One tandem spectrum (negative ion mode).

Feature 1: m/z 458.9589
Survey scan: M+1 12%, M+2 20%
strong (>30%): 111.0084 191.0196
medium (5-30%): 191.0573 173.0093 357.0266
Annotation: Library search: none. Candidate ion formulas, none certain: C9H9N4O14P2-, score 0.22. By mass alone: 173.0093 C6H5O6-, 111.0084 C5H3O3-. Observed at 0.6 min. Energy setting: 30.

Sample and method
Source: Ipomoea batatas
Acquired on: Shimadzu LCMS-9030
Study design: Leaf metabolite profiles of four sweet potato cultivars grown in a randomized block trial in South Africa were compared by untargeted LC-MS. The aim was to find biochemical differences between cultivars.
Material: leaves
Extract: 80% methanol
Method: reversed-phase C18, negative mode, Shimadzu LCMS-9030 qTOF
Strain: Bellevue
Sample: chromatography: Reversed phase; Shim pack Velox C18 (100 x 2.1 mm, 2.7 um)
Title: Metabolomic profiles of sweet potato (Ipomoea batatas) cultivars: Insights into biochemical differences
